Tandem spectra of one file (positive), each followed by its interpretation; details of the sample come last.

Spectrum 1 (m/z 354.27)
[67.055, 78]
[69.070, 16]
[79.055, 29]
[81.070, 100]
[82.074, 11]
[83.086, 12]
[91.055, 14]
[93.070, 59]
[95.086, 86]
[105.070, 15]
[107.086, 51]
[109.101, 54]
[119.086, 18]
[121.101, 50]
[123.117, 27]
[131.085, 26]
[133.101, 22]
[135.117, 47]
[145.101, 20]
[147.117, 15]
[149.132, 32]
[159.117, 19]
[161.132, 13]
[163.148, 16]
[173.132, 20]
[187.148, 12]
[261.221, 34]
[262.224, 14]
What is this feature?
Small ions: 149.132 C11H17+, 147.117 C11H15+, 145.101 C11H13+, 135.117 C10H15+, 133.101 C10H13+, 131.085 C10H11+, 123.117 C9H15+, 119.086 C9H11+, 109.101 C8H13+, 107.086 C8H11+, 105.070 C8H9+, 95.086 C7H11+, 93.070 C7H9+, 91.055 C7H7+, 83.086 C6H11+, 81.070 C6H9+, 79.055 C6H7+, 69.070 C5H9+, 67.055 C5H7+. tR 391 s.

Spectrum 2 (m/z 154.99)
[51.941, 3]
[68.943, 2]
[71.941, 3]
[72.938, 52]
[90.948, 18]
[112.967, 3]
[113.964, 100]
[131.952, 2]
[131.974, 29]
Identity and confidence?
Reads as inorganic or metal-containing ion. (p = 0.80). tR 391 s.

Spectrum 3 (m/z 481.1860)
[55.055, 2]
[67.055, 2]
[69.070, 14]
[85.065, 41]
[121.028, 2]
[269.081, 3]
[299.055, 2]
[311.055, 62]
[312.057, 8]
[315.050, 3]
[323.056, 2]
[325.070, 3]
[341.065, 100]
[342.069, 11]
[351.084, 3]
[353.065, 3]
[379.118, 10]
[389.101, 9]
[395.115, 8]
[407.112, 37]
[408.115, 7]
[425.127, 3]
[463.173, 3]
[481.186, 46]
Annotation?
Small ions: 85.065 C5H9O+, 69.070 C5H9+. tR 391 s.

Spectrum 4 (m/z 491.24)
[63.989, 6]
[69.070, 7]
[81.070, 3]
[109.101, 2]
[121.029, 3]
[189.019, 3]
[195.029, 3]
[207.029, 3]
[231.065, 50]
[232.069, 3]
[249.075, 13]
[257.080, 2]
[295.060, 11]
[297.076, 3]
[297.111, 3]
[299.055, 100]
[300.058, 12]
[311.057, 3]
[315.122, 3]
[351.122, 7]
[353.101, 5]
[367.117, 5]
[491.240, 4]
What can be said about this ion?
Small ions: 69.070 C5H9+. tR 389 s.

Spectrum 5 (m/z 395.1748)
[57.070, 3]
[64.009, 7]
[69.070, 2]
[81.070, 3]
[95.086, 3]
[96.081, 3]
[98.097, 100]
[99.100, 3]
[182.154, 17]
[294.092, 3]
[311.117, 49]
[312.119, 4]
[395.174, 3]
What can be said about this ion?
Small ions: 98.097 C6H12N+. tR 388 s.

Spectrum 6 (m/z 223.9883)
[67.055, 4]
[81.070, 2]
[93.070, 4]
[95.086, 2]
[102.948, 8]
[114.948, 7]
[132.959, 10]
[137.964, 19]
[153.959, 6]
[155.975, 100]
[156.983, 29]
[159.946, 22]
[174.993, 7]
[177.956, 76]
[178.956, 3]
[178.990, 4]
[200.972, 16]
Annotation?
Reads as inorganic or metal-containing ion. (p = 0.80). tR 391 s.

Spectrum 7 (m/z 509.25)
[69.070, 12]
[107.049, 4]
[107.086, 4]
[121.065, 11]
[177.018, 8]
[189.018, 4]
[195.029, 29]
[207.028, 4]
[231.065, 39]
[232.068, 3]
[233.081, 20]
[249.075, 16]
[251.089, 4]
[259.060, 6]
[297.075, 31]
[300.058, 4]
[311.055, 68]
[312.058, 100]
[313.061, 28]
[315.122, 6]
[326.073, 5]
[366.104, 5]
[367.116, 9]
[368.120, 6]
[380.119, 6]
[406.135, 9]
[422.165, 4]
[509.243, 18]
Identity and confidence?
Small ions: 121.065 C8H9O+, 69.070 C5H9+. tR 390 s.

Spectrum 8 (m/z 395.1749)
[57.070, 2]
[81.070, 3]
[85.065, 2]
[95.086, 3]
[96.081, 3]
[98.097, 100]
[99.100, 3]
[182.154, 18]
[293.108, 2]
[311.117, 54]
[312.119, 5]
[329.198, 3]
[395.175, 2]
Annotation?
Small ions: 98.097 C6H12N+. tR 391 s.

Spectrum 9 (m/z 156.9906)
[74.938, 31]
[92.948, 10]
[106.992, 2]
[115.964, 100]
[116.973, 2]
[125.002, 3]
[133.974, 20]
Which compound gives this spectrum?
Reads as inorganic or metal-containing ion. (p = 0.80). tR 388 s.

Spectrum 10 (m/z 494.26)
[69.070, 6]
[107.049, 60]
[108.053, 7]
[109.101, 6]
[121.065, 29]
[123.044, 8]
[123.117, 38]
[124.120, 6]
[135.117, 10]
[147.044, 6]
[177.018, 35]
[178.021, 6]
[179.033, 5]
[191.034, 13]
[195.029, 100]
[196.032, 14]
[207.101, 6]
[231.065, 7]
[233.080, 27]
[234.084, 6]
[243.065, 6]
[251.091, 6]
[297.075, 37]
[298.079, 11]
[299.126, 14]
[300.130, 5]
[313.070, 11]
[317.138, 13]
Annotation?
Ion formula probably C30H37O6+. What was isolated is the M+1 isotope of that ion. (p = 0.75). tR 388 s.

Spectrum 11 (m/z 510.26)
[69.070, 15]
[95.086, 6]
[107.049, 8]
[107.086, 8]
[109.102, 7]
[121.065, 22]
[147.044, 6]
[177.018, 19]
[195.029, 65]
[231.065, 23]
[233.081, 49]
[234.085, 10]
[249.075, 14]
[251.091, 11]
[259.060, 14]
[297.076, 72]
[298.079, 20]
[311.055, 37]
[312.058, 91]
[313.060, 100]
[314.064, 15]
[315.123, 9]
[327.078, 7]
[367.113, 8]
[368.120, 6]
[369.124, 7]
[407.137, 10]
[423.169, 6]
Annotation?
Small ions: 121.065 C8H9O+, 109.102 C8H13+, 107.086 C8H11+, 107.049 C7H7O+, 95.086 C7H11+, 69.070 C5H9+. tR 391 s.

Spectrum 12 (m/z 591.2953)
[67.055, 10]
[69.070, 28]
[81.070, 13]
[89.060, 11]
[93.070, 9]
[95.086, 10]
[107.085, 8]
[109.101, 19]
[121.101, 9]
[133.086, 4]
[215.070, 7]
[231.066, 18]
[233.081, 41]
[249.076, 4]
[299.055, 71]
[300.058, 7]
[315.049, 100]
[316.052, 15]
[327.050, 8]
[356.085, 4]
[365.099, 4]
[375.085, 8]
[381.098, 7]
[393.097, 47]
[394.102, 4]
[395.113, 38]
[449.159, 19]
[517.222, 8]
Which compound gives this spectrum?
Small ions: 109.101 C8H13+, 107.085 C8H11+, 95.086 C7H11+, 93.070 C7H9+, 89.060 C4H9O2+, 81.070 C6H9+, 69.070 C5H9+, 67.055 C5H7+. tR 394 s.

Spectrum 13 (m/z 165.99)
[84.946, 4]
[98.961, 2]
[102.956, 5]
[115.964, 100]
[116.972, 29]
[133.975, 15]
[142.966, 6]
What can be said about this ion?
Reads as inorganic or metal-containing ion. (p = 0.80). tR 389 s.

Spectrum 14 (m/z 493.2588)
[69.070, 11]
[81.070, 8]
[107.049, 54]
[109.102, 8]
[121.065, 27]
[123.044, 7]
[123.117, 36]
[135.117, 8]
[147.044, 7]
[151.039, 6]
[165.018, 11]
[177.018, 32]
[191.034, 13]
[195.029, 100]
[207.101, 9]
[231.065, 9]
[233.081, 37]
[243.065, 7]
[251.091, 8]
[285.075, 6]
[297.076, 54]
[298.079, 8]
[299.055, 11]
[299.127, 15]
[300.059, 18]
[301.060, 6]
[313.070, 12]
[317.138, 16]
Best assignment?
Small ions: 135.117 C10H15+, 123.117 C9H15+, 123.044 C7H7O2+, 121.065 C8H9O+, 109.102 C8H13+, 107.049 C7H7O+, 81.070 C6H9+, 69.070 C5H9+. tR 391 s.

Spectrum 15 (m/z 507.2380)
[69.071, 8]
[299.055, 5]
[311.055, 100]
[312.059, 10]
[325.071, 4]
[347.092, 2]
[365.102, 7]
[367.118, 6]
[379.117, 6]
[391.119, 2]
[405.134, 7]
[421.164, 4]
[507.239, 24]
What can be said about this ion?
No annotation. tR 393 s.

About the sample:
Sample origin: Euphorbiaceae
Instrument: Q-Exactive Plus
Preparation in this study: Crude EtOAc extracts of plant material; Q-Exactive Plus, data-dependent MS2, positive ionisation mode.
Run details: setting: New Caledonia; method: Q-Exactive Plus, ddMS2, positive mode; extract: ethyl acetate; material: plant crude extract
Title: New Caledonian Euphorbiaceae part1
